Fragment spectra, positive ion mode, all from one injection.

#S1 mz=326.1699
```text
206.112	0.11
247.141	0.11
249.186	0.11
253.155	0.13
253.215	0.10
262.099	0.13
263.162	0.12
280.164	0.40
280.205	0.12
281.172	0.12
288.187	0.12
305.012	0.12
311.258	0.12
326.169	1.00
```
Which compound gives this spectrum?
Best ion formula, uncertain: C15H24N3O5+. A better scan would help confirm this. Observed at 2.2 min.

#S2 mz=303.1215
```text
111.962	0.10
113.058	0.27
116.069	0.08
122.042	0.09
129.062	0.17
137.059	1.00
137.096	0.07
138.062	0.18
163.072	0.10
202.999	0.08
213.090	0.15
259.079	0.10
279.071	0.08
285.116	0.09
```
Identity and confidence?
Best ion formula, uncertain: C17H19O5+. A better scan would help confirm this. Confidence 0.86. Observed at 2.3 min.
Peak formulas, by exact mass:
  213.090: C14H13O2+ loss of C3H6O3
  137.096: C9H13O+ loss of C8H6O4
  137.059: C8H9O2+ loss of C9H10O3
  113.058: C6H9O2+ loss of C11H10O3

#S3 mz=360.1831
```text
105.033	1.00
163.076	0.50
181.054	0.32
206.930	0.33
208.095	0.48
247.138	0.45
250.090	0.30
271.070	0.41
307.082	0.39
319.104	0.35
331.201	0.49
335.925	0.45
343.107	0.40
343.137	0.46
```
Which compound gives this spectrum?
Best ion formula, uncertain: C20H26NO5+. A better scan would help confirm this. Some main peaks are unassigned, so the spectrum may be mixed. Observed at 2.3 min.

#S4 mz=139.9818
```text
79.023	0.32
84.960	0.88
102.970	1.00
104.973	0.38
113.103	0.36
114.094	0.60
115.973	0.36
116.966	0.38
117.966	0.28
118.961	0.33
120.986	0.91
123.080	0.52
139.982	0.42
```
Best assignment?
Reads as inorganic or metal-containing ion. A better scan would help confirm this. Confidence 0.73. Observed at 1.9 min.

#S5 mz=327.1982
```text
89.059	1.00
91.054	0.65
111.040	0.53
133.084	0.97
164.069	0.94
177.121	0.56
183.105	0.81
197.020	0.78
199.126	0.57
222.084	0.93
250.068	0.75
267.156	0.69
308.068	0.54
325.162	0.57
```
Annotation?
Best ion formula, uncertain: C14H31O8+. A better scan would help confirm this. Some main peaks are unassigned, so the spectrum may be mixed. Observed at 2.4 min.

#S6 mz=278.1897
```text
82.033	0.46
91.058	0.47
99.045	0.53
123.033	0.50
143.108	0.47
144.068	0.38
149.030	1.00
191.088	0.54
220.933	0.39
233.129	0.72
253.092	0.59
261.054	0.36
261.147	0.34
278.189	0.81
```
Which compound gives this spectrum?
Best ion formula, uncertain: C20H24N+. A better scan would help confirm this. Some main peaks are unassigned, so the spectrum may be mixed. Observed at 2.0 min.

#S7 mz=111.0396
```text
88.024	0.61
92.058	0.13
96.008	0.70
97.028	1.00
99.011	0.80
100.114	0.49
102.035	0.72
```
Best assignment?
Not annotated. Observed at 2.0 min.

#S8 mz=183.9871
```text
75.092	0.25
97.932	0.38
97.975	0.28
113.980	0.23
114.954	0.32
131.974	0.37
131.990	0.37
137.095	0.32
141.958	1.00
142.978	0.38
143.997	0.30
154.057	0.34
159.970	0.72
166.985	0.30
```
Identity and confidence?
Reads as inorganic or metal-containing ion. A better scan would help confirm this. Confidence 0.78. Observed at 1.9 min.

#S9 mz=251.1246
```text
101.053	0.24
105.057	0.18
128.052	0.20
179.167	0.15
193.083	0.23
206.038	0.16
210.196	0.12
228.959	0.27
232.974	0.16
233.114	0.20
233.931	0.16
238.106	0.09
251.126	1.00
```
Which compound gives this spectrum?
Best ion formula, uncertain: C12H20NaO4+. A better scan would help confirm this. Observed at 2.5 min.

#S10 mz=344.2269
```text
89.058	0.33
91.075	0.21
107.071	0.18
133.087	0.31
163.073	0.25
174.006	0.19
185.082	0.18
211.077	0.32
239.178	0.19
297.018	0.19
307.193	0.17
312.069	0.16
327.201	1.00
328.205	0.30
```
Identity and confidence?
The ion is C14H34NO8+. A better scan would help confirm this. Some main peaks are unassigned, so the spectrum may be mixed. Observed at 2.4 min.

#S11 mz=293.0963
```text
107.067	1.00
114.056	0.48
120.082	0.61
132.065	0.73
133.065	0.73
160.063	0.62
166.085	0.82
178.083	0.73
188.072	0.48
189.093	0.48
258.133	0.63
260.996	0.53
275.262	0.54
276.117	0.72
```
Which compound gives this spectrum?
Best ion formula, uncertain: C10H17N2O8+. A better scan would help confirm this. Observed at 2.1 min.

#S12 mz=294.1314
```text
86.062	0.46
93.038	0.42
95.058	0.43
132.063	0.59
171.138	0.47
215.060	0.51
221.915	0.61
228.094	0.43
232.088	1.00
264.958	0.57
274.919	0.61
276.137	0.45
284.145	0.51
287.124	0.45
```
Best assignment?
Best ion formula, uncertain: C15H20NO5+. A better scan would help confirm this. Some main peaks are unassigned, so the spectrum may be mixed. Observed at 2.1 min.

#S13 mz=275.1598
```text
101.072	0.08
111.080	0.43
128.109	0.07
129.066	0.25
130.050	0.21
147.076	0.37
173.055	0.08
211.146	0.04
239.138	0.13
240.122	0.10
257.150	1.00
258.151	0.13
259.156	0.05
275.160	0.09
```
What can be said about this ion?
Tentatively N(2)-(3-hydroxy-3-methylhexanoyl)-glutamine, CCCC(C)(O)CC(=O)NC(CCC(N)=O)C(=O)O (C12H22N2O5, [M+H]+). Likely class: Carboxylic acids and derivatives. Confidence 0.60. Observed at 2.1 min.
Peak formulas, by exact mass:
  275.160: C12H23N2O5+ (precursor)
  257.150: C12H21N2O4+ loss of H2O
  240.122: C12H18NO4+ loss of H2O + NH3
  239.138: C12H19N2O3+ loss of 2 H2O
  173.055: C6H9N2O4+ loss of C6H14O
  147.076: C5H11N2O3+ loss of C7H12O2
  130.050: C5H8NO3+ loss of C7H15NO2
  129.066: C5H9N2O2+ loss of C7H14O3
  111.080: C7H11O+ loss of C5H12N2O4
  101.072: C4H9N2O+ loss of C8H14O4
Ranked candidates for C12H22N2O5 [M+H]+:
  N(2)-(3-hydroxy-3-methylhexanoyl)-glutamine, CCCC(C)(O)CC(=O)NC(CCC(N)=O)C(=O)O 60%
  none of these 40%

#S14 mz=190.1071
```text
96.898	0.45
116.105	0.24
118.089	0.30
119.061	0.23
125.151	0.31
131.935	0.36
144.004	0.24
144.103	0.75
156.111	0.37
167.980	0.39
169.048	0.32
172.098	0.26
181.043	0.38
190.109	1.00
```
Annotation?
Mass differences fit CH2O2 to 144.103, C2H2O3 to 116.105. Observed at 2.2 min.

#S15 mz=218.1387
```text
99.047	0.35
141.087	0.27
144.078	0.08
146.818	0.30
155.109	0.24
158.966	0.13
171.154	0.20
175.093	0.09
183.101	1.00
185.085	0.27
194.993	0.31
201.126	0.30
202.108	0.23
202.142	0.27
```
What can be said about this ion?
Best ion formula, uncertain: C10H20NO4+. Some main peaks are unassigned, so the spectrum may be mixed. Observed at 2.1 min.

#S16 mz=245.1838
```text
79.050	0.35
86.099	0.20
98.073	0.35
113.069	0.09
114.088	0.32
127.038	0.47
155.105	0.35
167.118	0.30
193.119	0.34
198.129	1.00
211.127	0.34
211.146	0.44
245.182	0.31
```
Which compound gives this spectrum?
Best ion formula, uncertain: C12H25N2O3+. A better scan would help confirm this. Some main peaks are unassigned, so the spectrum may be mixed. Observed at 2.3 min.

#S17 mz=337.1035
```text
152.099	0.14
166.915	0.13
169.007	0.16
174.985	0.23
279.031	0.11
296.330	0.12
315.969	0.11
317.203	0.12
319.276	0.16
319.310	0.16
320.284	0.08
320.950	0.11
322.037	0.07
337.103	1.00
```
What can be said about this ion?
Best ion formula, uncertain: C18H18NaO5+. Another ion of the same compound would help confirm this. Some main peaks are unassigned, so the spectrum may be mixed. Observed at 1.8 min.

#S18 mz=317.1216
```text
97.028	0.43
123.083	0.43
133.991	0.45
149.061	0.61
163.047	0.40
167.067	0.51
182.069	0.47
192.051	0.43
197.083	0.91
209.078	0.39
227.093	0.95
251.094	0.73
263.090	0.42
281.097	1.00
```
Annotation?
Best ion formula, uncertain: C14H21O8+. A better scan would help confirm this. Observed at 2.3 min.

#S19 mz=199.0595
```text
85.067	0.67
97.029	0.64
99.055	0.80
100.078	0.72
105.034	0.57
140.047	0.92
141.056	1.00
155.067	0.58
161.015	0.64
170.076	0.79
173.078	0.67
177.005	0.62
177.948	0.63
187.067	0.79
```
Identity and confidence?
The ion is C9H11O5+. A better scan would help confirm this. Some main peaks are unassigned, so the spectrum may be mixed. Observed at 2.4 min.

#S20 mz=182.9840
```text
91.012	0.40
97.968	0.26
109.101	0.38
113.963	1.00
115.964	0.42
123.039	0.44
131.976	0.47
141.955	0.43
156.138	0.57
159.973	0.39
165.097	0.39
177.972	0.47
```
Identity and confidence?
Reads as inorganic or metal-containing ion. A better scan would help confirm this. Confidence 0.77. Observed at 1.8 min.

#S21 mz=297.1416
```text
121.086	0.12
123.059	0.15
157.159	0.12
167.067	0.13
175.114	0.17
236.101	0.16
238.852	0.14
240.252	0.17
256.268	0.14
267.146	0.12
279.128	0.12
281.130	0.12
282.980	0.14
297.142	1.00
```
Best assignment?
Best ion formula, uncertain: C12H22N2NaO5+. A better scan would help confirm this. Observed at 2.1 min.

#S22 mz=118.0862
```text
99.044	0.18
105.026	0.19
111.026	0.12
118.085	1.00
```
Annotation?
Best ion formula, uncertain: C5H12NO2+. Observed at 2.4 min.

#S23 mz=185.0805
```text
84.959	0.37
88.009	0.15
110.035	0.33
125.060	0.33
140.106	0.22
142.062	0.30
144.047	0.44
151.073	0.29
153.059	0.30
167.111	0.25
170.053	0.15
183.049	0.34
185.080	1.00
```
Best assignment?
The ion is C9H13O4+. A better scan would help confirm this. Some main peaks are unassigned, so the spectrum may be mixed. Observed at 2.3 min.

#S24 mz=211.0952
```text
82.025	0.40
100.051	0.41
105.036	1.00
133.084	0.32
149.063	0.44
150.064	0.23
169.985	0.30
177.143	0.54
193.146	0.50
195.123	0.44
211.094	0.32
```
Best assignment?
Best ion formula, uncertain: C11H15O4+. A better scan would help confirm this. Some main peaks are unassigned, so the spectrum may be mixed. Observed at 1.8 min.

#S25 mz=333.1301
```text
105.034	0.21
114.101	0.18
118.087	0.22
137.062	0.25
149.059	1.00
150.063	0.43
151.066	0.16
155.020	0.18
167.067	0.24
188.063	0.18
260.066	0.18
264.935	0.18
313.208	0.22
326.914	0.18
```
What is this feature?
Best ion formula, uncertain: C18H21O6+. A better scan would help confirm this. Some main peaks are unassigned, so the spectrum may be mixed. Observed at 2.4 min.

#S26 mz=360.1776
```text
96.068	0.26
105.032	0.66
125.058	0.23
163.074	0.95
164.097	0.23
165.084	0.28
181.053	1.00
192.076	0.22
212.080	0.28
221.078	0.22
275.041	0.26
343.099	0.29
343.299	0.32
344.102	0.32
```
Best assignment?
Best ion formula, uncertain: C20H26NO5+. A better scan would help confirm this. Some main peaks are unassigned, so the spectrum may be mixed. Observed at 2.3 min.

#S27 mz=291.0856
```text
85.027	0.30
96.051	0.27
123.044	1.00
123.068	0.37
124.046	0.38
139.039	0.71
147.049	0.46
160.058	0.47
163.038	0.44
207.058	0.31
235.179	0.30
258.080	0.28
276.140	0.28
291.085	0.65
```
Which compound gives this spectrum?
Best ion formula, uncertain: C15H15O6+. Some main peaks are unassigned, so the spectrum may be mixed. Observed at 2.2 min.

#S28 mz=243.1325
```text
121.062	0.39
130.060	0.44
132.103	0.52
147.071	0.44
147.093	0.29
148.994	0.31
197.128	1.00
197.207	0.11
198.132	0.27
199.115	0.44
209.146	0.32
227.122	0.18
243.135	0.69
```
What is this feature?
The ion is C11H19N2O4+. A better scan would help confirm this. Observed at 2.3 min.

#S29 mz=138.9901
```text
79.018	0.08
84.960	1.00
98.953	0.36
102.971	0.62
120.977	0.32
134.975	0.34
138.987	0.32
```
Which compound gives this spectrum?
Reads as inorganic or metal-containing ion. Confidence 0.80. Observed at 1.9 min.

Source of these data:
Source: Homo sapiens
MS platform: maXis
Treatment: personal products resumed
Method: C18 positive ESI, maXis Q-TOF
Clinical group: healthy
Material: skin swab, Armpit
Time: week 9
Data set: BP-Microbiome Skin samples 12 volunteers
